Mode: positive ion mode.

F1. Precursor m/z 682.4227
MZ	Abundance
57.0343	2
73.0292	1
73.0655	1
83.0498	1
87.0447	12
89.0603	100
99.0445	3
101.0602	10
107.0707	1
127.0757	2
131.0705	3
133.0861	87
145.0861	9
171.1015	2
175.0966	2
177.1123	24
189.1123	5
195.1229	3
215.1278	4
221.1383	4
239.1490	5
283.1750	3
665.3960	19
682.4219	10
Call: Mass differences fit NH3 to 665.3960. Ion C29H64NO16+, likely [M+NH4]+ of C29H60O16; structure open. Retention 10.2 min.
Candidates for C29H60O16 [M+NH4]+, with the chance of each: OCCOCCOCCOCCOCCOCCOCCOCC(O)COCCOCCOCCOCCOCCOCCO (in silico): 9%; COC(O)COCCOCCOCCOCCOCCOCCOCCOCCOCCOCCOCCOCCOCCO: 5%; OCCOCCOCCOCCOCCOCCOCC(O)CC(O)COCCOCCOCCOCCOCCOCCO (in silico): 3%; something else: 83%

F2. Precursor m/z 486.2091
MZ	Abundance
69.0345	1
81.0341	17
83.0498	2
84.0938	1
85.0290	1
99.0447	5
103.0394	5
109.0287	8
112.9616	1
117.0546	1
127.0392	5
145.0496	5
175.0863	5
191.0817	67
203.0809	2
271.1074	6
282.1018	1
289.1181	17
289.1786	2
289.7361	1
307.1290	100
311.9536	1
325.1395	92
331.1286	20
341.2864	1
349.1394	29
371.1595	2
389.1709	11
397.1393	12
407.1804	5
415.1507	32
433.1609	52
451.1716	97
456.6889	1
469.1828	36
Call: Mass differences fit NH3 to 469.1828, H2O + NH3 to 451.1716. Peaks explained: 469.1828 C21H29N2O10+, 451.1716 C21H27N2O9+, 433.1609 C21H25N2O8+, 325.1395 C15H21N2O6+, 307.1290 C15H19N2O5+, 191.0817 C10H11N2O2+. Ion C21H32N3O10+, likely [M+NH4]+ of C21H28N2O10; structure open. Retention 10.2 min.

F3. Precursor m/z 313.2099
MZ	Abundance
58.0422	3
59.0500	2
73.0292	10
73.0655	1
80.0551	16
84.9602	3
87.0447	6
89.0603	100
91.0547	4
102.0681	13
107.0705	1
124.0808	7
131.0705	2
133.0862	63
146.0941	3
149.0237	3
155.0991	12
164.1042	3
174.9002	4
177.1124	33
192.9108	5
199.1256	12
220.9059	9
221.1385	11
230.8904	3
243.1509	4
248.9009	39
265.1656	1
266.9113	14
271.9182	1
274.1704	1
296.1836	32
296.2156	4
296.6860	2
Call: Mass differences fit NH3 to 296.1836. By mass alone: 133.0862 C6H13O3+, 89.0603 C4H9O2+, 87.0447 C4H7O2+. Commonly read as 133.0862 (polyethylene glycol unit), 89.0603 (polyethylene glycol unit), though other structures fit. Retention 10.3 min.

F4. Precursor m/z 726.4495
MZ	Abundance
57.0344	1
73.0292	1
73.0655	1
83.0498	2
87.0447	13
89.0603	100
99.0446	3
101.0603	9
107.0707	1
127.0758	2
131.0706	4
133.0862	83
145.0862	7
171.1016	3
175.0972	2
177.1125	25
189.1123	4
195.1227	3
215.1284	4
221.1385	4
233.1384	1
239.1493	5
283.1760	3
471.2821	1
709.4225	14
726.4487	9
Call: Mass differences fit NH3 to 709.4225. Ion C31H68NO17+, likely [M+NH4]+ of C31H64O17; structure open. Likely class: Glycerolipids. Retention 10.6 min.
Candidates for C31H64O17 [M+NH4]+, with the chance of each: OCCOCCOCCOCCOCCOCCOCCOCC(O)COCCOCCOCCOCCOCCOCCOCCO (in silico): 7%; OCCOCCOCCOCCOCCOCCOCCOCCOCC(O)COCCOCCOCCOCCOCCOCCO (in silico): 3%; something else: 90%

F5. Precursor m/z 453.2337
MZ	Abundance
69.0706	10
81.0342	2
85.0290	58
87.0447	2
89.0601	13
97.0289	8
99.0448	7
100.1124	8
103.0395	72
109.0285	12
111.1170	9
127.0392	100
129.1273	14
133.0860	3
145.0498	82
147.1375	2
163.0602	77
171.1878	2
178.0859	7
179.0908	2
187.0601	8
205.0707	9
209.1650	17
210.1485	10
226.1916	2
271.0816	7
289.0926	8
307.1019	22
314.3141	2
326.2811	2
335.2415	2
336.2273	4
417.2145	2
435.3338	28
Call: Mass differences fit C12H20O10 to 129.1273. Fragments: 163.0602 C6H11O5+, 145.0498 C6H9O4+, 127.0392 C6H7O3+. Ion C20H37O11+, likely [M+H]+ of C20H36O11; structure open. Retention 10.6 min.

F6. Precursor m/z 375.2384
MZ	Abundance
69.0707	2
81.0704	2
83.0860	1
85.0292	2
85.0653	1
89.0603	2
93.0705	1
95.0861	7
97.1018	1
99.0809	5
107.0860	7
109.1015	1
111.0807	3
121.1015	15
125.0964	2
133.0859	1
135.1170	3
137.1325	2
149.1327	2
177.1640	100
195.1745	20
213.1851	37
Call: Mass differences fit C6H10O5 to 213.1851, C6H12O6 to 195.1745. Fragment formulas: 213.1851 C13H25O2+, 195.1745 C13H23O+, 177.1640 C13H21+, 121.1015 C9H13+. [M+H]+ of C19H34O7; a weak lead is Tsangane L 3-glucoside, CC1=C(CCC(C)O)C(C)(C)CC(OC2OC(CO)C(O)C(O)C2O)C1 or something close to it. Likely class: Prenol lipids. Retention 10.6 min.
Candidates for C19H34O7 [M+H]+, with the chance of each: Tsangane L 3-glucoside, CC1=C(CCC(C)O)C(C)(C)CC(OC2OC(CO)C(O)C(O)C2O)C1: 33%; CC1=C(CCC(C)OC2OC(CO)C(O)C(O)C2O)C(C)(C)CC(O)C1: 12%; something else: 55%

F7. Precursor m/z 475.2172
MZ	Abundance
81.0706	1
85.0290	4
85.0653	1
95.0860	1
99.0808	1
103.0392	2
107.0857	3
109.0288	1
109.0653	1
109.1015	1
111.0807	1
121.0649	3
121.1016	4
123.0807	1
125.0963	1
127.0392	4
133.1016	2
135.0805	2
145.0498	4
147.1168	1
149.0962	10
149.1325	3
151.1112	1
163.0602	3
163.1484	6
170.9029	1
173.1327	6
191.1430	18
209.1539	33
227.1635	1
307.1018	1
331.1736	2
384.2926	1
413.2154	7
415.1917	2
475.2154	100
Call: By mass alone: 173.1327 C13H17+, 163.1484 C12H19+, 149.0962 C10H13O+, 145.0498 C6H9O4+, 127.0392 C6H7O3+. Candidate ion formulas, none certain: C22H35O11+ 0.25. Retention 10.6 min.

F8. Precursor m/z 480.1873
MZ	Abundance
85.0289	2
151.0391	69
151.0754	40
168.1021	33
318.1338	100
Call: Mass differences fit C6H10O5 to 318.1338. Ion formula probably C23H30NO10+. Retention 10.7 min.

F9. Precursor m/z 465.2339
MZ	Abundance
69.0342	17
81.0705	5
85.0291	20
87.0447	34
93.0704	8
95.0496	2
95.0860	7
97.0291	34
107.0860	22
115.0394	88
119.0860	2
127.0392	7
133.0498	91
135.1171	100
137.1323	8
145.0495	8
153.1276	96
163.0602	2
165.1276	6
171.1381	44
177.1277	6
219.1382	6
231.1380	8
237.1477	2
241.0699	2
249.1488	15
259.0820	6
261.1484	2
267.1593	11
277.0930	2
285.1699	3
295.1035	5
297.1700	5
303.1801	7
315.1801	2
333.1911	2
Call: Main product ions: 171.1381 C10H19O2+, 153.1276 C10H17O+, 135.1171 C10H15+, 133.0498 C5H9O4+, 115.0394 C5H7O3+, 97.0291 C5H5O2+. Ion C21H37O11+, likely [M+H]+ of C21H36O11; structure open. Retention 10.7 min.

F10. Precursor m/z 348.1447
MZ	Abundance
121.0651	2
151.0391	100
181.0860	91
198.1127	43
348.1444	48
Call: Fragments: 181.0860 C10H13O3+, 151.0391 C8H7O3+. Ion C18H22NO6+, likely [M+H]+ of C18H21NO6; structure open. Retention 10.8 min.

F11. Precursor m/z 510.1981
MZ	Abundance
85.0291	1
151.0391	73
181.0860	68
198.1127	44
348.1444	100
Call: Mass differences fit C6H10O5 to 348.1444. Ion C24H32NO11+, likely [M+H]+ of C24H31NO11; structure open. Retention 10.8 min.

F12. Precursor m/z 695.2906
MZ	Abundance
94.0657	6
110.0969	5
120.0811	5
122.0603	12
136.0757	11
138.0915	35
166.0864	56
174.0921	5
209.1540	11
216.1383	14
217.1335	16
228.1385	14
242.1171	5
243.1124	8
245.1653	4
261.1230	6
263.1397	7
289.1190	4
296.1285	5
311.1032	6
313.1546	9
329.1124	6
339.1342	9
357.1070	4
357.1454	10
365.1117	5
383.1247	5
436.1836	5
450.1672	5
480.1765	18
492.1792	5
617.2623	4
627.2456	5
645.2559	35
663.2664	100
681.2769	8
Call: By mass alone: 138.0915 C8H12NO+, 136.0757 C8H10NO+, 122.0603 C7H8NO+, 120.0811 C8H10N+, 94.0657 C6H8N+. Retention 10.9 min.

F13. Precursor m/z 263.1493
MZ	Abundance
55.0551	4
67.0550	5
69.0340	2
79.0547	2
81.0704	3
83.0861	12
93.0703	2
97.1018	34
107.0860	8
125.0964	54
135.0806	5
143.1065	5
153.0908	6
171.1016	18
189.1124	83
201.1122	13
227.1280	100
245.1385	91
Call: Mass differences fit H2O to 245.1385, 2 H2O to 227.1280, C6H12O6 to 83.0861. Fragment formulas: 245.1385 C12H21O5+, 227.1280 C12H19O4+, 189.1124 C9H17O4+. Probably MG 9:1;O2, C12H22O6, as [M+H]+. Retention 10.9 min.

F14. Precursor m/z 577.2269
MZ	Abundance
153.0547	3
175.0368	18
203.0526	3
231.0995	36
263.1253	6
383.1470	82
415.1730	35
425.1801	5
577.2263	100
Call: Mass differences fit C6H10O5 to 415.1730. Ion formula probably C27H38NaO12+. Retention 10.9 min.

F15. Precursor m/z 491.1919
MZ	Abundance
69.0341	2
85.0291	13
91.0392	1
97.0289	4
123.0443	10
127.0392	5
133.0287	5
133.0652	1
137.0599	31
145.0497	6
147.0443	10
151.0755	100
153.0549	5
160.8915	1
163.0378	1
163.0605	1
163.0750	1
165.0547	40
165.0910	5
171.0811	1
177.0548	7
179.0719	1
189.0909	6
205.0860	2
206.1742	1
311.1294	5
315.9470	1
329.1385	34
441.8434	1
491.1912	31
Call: Mass differences fit C6H10O5 to 329.1385. By mass alone: 145.0497 C6H9O4+, 137.0599 C8H9O2+, 127.0392 C6H7O3+, 123.0443 C7H7O2+. Candidate ion formulas, none certain: C25H31O10+ 0.87. Retention 11.0 min.

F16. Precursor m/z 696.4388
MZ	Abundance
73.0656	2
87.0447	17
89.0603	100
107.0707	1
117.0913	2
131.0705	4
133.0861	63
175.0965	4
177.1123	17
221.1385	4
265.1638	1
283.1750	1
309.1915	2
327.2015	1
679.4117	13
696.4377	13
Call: Mass differences fit NH3 to 679.4117. Fragment formulas: 679.4117 C30H63O16+, 221.1385 C10H21O5+, 177.1123 C8H17O4+, 133.0861 C6H13O3+, 89.0603 C4H9O2+, 87.0447 C4H7O2+. [M+NH4]+ of C30H62O16, probably HO-PEG15-OH, OCCOCCOCCOCCOCCOCCOCCOCCOCCOCCOCCOCCOCCOCCOCCO. Likely class: Organooxygen compounds. Retention 11.2 min.
Candidates for C30H62O16 [M+NH4]+, with the chance of each: HO-PEG15-OH, OCCOCCOCCOCCOCCOCCOCCOCCOCCOCCOCCOCCOCCOCCOCCO: 89%; something else: 11%

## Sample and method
Organism or sample type: Piper nigrum
Mass spectrometer: Q Exactive
Study design: Leaf and stem tissues of five Piper species were profiled by untargeted mass spectrometry to chemotype them. Two cultivars of Piper methysticum are included. The design compares plant organs and species.
This injection: material: leaf
Title: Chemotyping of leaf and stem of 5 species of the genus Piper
